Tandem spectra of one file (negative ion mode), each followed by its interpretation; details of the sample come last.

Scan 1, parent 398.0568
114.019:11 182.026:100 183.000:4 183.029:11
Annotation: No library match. No formula scored well. RT 6.0 min. Collision energy 29.

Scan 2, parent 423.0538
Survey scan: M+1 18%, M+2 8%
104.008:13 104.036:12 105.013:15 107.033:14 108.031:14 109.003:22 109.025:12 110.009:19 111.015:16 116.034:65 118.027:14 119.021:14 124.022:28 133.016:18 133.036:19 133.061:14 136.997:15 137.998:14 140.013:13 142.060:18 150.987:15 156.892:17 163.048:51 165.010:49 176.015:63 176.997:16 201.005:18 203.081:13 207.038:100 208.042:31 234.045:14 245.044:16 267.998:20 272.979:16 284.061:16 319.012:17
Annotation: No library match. No formula scored well. RT 1.6 min. Collision energy 31.

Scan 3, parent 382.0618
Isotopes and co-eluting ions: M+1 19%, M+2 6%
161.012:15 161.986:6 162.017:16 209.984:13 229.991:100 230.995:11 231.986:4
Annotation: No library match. No formula scored well. RT 6.5 min. Collision energy 28.1.

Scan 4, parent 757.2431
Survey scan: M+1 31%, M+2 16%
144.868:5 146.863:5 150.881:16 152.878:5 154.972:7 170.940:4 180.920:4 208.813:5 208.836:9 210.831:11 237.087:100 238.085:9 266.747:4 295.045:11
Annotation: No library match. Formula candidates: C36H46N4O8PS2-, score 0.08. RT 1.3 min. Collision energy 58.

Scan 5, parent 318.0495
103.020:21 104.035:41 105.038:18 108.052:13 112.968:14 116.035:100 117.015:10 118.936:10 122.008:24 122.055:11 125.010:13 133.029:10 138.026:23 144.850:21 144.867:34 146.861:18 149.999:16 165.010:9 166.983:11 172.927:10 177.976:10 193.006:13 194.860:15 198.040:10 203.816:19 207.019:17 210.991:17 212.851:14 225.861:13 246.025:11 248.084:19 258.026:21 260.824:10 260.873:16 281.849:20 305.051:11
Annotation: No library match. No formula scored well. RT 1.7 min. Collision energy 23.

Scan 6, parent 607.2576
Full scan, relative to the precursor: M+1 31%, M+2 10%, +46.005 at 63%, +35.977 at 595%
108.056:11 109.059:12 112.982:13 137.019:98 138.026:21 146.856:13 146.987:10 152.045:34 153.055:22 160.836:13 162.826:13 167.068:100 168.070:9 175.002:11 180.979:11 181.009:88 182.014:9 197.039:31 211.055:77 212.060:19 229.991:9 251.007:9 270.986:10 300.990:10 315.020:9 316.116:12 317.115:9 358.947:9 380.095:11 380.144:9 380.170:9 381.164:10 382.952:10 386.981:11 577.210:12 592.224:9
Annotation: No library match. No formula scored well. RT 7.1 min. Collision energy 46.

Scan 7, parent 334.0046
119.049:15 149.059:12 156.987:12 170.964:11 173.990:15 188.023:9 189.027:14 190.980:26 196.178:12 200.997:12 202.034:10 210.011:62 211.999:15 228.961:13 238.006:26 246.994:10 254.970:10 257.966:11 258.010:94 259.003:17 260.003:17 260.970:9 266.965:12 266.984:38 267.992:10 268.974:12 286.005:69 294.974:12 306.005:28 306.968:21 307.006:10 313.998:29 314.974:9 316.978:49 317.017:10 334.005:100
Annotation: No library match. No formula scored well. Losses from the precursor: NH3 to 316.978, HF to 313.998, C2H2O3 to 260.003. RT 6.4 min. Collision energy 24.

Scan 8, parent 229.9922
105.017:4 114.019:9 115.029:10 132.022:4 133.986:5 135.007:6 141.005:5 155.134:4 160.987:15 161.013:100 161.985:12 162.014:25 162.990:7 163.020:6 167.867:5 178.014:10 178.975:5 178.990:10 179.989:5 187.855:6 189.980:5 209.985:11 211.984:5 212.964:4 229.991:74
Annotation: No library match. No formula scored well. Losses from the precursor: HF to 209.985. RT 4.9 min. Collision energy 16.

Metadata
Organism or sample type: Homo sapiens
Acquired on: Agilent 6550 QTOF
Method: RPLC negative mode
Material: follicular fluid
Clinical group: unexplained infertility
This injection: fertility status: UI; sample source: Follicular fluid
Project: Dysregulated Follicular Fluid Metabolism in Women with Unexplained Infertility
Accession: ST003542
